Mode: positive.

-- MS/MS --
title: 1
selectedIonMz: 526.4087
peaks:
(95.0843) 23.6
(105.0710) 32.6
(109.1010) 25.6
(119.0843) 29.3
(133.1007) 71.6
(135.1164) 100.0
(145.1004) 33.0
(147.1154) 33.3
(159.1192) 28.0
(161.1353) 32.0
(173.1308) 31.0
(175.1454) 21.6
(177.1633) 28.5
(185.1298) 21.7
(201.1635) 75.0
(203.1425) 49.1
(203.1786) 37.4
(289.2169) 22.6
Ion formula probably C30H56NO6+. Confidence 0.81. Eluted at 9.8 min.
Annotated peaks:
109.1010: C8H13+
145.1004: C11H13+
177.1633: C13H21+
201.1635: C15H21+
203.1425: C14H19O+
289.2169: C19H29O2+

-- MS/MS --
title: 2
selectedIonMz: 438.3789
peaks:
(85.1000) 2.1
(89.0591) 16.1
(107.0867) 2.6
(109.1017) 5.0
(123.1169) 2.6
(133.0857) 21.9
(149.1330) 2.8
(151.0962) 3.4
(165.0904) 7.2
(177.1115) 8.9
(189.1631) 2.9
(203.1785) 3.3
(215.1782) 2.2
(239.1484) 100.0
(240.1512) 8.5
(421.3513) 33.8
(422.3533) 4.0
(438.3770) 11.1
Ion C23H52NO6+, likely [M+NH4]+ of C23H48O6; structure open. Likely class: Organooxygen compounds. Confidence 0.90. Eluted at 9.4 min.
Possible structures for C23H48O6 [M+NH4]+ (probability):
2-[2-[2-[2-(2-tridecoxyethoxy)ethoxy]ethoxy]ethoxy]ethanol, CCCCCCCCCCCCCOCCOCCOCCOCCOCCO 16%
CCCCCCCCCCCC(C)OCCOCCOCCOCCOCCO (in silico) 12%
other 72%
Annotated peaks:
109.1017: C8H13+
165.0904: C10H13O2+
239.1484: C10H23O6+
421.3513: C23H49O6+
438.3770: C23H52NO6+ precursor

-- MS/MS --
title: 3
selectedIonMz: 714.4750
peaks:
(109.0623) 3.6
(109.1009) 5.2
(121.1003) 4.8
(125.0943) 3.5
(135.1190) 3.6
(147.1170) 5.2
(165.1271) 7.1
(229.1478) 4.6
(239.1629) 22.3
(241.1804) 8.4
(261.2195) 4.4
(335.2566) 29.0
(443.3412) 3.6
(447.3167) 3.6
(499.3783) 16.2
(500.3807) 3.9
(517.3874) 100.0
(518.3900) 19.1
By mass alone: 109.1009 C8H13+. No confident formula. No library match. Eluted at 9.1 min.

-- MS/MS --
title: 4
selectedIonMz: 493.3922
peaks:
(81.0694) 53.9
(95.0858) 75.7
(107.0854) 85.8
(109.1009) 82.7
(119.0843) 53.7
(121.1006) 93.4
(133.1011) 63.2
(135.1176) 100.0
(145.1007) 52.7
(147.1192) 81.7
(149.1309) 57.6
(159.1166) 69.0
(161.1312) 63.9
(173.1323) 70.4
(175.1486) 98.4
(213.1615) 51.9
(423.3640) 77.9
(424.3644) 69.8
By mass alone: 173.1323 C13H17+, 145.1007 C11H13+, 109.1009 C8H13+, 107.0854 C8H11+, 95.0858 C7H11+, 81.0694 C6H9+. No confident formula. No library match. Eluted at 9.1 min.

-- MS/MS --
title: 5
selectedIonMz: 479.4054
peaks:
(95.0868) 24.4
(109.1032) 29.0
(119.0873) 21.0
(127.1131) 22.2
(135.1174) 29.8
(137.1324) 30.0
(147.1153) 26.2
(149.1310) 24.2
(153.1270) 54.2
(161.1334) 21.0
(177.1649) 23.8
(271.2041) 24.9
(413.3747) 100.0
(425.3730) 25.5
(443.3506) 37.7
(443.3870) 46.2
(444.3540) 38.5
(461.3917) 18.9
Precursor loses 3 H2O to 425.3730. By mass alone: 137.1324 C10H17+. No confident formula. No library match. Eluted at 9.9 min.

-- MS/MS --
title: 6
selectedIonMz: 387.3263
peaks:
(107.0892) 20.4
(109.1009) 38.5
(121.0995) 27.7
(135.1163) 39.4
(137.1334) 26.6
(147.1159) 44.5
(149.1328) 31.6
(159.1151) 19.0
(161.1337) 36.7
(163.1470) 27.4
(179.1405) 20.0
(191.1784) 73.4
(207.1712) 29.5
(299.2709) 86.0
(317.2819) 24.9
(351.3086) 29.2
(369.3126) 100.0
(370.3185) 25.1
By mass alone: 109.1009 C8H13+. No confident formula. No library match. Eluted at 9.3 min.

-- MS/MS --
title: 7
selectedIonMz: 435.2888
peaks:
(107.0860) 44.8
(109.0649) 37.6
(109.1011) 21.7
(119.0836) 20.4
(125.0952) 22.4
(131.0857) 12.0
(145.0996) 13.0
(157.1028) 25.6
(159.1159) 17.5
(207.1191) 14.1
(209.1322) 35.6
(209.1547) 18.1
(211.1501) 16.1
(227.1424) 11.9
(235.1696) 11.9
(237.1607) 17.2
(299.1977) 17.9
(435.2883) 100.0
Ion formula probably C29H39O3+. Eluted at 9.0 min.

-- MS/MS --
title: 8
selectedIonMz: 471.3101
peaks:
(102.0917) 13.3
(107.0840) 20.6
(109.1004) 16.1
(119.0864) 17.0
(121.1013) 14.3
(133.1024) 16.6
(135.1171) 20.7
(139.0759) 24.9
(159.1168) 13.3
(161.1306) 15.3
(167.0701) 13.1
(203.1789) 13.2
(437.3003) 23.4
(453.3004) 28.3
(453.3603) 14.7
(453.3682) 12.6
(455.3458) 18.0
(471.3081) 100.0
Composition C29H43O5+; not identified further. Eluted at 9.5 min.

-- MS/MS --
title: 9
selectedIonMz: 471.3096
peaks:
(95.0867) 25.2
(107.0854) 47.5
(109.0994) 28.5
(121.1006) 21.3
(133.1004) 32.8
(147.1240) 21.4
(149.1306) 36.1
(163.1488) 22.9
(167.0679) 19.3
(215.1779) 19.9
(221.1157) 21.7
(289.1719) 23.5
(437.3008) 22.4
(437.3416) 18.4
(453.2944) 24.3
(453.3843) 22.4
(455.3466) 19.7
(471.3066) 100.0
By mass alone: 107.0854 C8H11+. No confident formula. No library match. Eluted at 8.9 min.

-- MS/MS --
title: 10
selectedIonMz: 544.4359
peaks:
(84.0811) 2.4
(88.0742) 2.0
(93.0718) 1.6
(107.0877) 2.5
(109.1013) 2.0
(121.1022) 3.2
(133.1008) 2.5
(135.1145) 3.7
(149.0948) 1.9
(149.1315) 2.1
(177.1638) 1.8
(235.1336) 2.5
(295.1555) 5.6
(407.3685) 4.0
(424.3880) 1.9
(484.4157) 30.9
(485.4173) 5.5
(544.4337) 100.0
Ion formula probably C34H58NO4+. Likely class: Prenol lipids. Confidence 0.87. Eluted at 9.6 min.
Possible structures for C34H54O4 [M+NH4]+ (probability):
Betulin diacetate, C=C(C)C1CCC2(COC(C)=O)CCC3(C)C(CCC4C5(C)CCC(OC(C)=O)C(C)(C)C5CCC43C)C12 24%
CC(=O)OCC12CCC(C(C)C)=C1C1CCC3C4(C)CCC(OC(C)=O)C(C)(C)C4CCC3(C)C1(C)CC2 15%
C=C1CCC2(COC(C)=O)CCC3(C)C(CCC4C5(C)CCC(OC(C)=O)C(C)(C)C5CCC43C)C2C1C 4%
other 57%
Annotated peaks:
84.0811: C5H10N+
109.1013: C8H13+
177.1638: C13H21+
235.1336: C14H19O3+
407.3685: C30H47+
484.4157: C32H54NO2+
544.4337: C34H58NO4+ precursor

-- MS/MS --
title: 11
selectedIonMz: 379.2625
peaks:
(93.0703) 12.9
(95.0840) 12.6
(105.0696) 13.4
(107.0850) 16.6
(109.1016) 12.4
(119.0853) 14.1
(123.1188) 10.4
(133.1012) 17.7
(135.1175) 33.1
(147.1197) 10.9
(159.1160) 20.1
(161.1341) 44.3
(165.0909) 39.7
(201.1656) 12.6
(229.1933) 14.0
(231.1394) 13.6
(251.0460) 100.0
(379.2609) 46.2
Composition C26H35O2+; not identified further. Another ion of the same compound would help confirm this. Eluted at 9.6 min.

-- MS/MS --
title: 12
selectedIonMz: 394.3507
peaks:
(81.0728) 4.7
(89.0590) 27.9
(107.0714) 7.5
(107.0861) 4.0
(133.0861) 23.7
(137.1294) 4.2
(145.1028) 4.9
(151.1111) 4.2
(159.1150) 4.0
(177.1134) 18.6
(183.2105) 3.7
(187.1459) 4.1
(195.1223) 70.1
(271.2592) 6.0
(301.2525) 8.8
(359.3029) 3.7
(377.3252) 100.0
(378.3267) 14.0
Ion C21H48NO5+, likely [M+NH4]+ of C21H44O5; structure open. Likely class: Organooxygen compounds. Confidence 0.90. Eluted at 9.7 min.
Possible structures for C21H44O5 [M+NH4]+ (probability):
2-[2-[2-(2-tridecoxyethoxy)ethoxy]ethoxy]ethanol, CCCCCCCCCCCCCOCCOCCOCCOCCO 25%
2-[2-[2-[2-(11-methyldodecoxy)ethoxy]ethoxy]ethoxy]ethanol, CC(C)CCCCCCCCCCOCCOCCOCCOCCO 3%
other 72%
Annotated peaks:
151.1111: C10H15O+
195.1223: C8H19O5+
377.3252: C21H45O5+

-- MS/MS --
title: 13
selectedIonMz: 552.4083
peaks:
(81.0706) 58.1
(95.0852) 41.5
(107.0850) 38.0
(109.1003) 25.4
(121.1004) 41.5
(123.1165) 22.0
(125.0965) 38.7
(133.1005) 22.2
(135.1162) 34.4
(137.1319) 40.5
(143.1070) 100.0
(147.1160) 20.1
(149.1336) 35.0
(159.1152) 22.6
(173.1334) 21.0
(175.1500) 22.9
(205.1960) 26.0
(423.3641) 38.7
By mass alone: 143.1070 C8H15O2+, 137.1319 C10H17+, 125.0965 C8H13O+, 107.0850 C8H11+, 95.0852 C7H11+, 81.0706 C6H9+. No confident formula. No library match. Eluted at 9.2 min.

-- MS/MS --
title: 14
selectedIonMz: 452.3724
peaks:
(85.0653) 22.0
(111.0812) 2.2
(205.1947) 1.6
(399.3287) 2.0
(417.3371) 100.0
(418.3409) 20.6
Ion formula probably C27H50NO4+. Confidence 0.80. Eluted at 9.1 min.
Annotated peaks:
85.0653: C5H9O+
417.3371: C27H45O3+

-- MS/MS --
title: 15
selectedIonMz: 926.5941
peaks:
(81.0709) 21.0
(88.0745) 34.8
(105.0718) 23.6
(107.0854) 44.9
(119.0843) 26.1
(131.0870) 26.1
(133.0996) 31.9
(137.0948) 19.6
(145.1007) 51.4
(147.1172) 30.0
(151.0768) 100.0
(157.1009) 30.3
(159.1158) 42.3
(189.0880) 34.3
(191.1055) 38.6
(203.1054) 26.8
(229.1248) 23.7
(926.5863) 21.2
By mass alone: 157.1009 C12H13+, 145.1007 C11H13+, 107.0854 C8H11+. No confident formula. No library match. Eluted at 9.5 min.

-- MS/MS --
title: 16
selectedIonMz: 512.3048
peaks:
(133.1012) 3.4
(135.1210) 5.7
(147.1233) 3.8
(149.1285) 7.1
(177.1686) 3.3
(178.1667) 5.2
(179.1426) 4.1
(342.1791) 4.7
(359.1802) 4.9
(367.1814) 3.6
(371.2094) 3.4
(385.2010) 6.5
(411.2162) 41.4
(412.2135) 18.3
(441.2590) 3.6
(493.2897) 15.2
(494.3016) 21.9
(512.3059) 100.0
No confident formula. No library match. Eluted at 8.9 min.

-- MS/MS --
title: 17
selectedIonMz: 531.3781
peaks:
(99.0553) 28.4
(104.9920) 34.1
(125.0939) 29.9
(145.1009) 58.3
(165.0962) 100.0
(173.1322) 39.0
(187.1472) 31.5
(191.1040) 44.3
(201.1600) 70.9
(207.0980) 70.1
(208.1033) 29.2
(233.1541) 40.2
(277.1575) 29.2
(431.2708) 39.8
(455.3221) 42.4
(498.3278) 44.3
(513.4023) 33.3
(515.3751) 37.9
Ion formula probably C31H51N2O5+. Another ion of the same compound would help confirm this. Eluted at 9.9 min.

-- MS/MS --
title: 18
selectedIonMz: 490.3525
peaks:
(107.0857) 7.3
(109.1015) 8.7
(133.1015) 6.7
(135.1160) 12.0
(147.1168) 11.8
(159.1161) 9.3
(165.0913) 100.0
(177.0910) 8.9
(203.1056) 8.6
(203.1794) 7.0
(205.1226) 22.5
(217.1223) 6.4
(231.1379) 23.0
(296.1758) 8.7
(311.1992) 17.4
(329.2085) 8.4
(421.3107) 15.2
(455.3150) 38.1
Ion formula probably C29H48NO5+. Confidence 0.73. Eluted at 9.9 min.
Possible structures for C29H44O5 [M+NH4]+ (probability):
COc1cc(C)c(OC)c(CC=C(C)CC(=O)CC2(C)CCCC2(C)C(=O)CCC(C)(C)O)c1 6%
COc1cc(C)c(OC)c(CC=C(C)CC2(O)CC3(C)CCCC3(C)C(=O)C2CC(C)(C)O)c1 4%
other 90%
Annotated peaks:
107.0857: C8H11+
109.1015: C8H13+
165.0913: C10H13O2+
177.0910: C11H13O2+
205.1226: C13H17O2+
217.1223: C14H17O2+
231.1379: C15H19O2+
455.3150: C29H43O4+

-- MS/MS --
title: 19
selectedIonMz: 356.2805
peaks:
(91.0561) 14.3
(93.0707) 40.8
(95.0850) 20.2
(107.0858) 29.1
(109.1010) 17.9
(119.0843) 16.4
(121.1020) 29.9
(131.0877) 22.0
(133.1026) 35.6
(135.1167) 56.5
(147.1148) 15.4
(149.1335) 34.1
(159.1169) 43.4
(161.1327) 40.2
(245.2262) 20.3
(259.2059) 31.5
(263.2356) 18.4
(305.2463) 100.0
By mass alone: 109.1010 C8H13+, 107.0858 C8H11+, 95.0850 C7H11+. Formula candidates: C20H38NO4+ 0.24. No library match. Eluted at 9.0 min.

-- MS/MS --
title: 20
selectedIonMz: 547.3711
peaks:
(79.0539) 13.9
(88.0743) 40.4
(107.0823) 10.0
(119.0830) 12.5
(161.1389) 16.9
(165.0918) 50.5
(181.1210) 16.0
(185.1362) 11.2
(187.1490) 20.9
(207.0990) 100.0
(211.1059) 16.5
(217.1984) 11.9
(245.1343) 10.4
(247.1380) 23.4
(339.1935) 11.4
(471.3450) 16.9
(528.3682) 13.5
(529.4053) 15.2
By mass alone: 79.0539 C6H7+. No confident formula. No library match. Eluted at 9.0 min.

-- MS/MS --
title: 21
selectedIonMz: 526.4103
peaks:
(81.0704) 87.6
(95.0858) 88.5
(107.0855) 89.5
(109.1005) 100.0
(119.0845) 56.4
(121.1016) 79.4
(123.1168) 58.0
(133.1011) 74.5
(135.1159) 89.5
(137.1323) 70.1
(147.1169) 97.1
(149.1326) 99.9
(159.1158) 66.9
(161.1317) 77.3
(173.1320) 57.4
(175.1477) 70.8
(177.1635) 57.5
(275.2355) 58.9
Ion C30H56NO6+, likely [M+NH4]+ of C30H52O6; structure open. Confidence 0.77. Eluted at 9.2 min.
Annotated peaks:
81.0704: C6H9+
95.0858: C7H11+
107.0855: C8H11+
109.1005: C8H13+
119.0845: C9H11+
137.1323: C10H17+
173.1320: C13H17+
177.1635: C13H21+

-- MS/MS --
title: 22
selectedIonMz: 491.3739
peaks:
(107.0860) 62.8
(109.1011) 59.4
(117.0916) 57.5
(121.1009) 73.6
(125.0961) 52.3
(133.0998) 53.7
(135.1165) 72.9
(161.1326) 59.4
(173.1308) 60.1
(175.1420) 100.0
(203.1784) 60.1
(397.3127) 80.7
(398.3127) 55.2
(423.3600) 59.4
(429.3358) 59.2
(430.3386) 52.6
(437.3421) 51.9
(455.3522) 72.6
Ion formula probably C30H51O5+. Confidence 0.87. Eluted at 9.2 min.
Annotated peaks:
107.0860: C8H11+
109.1011: C8H13+
117.0916: C6H13O2+
125.0961: C8H13O+
429.3358: C28H45O3+
437.3421: C30H45O2+
455.3522: C30H47O3+

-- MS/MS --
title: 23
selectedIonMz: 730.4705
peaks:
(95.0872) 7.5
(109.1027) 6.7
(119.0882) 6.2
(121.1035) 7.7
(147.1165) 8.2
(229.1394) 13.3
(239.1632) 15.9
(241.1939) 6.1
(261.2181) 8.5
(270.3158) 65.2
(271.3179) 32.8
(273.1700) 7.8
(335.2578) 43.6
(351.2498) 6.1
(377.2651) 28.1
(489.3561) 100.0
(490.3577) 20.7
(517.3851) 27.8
No confident formula. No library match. Eluted at 9.3 min.

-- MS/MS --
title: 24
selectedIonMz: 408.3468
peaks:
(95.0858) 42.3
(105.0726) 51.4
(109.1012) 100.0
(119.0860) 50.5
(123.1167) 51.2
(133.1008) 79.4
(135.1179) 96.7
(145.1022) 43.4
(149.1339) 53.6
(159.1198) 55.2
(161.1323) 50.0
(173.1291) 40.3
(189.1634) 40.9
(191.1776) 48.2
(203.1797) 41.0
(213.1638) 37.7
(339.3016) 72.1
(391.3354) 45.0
Composition C25H46NO3+; not identified further. Eluted at 9.8 min.

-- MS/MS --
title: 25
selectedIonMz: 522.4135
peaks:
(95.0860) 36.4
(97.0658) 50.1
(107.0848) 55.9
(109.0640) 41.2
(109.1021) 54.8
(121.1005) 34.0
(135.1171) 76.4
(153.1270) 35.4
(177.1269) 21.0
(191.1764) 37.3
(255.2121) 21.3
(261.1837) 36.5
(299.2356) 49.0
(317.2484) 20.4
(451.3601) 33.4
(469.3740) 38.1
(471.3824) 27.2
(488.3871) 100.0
By mass alone: 107.0848 C8H11+, 95.0860 C7H11+. Formula candidates: C31H56NO5+ 0.34. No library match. Eluted at 9.4 min.

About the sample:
Source given for the study: eudicotyledons
Instrument: Maxis II q-TOF
Preparation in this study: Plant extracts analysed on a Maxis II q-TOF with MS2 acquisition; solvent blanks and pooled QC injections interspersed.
Title: Various plant parts
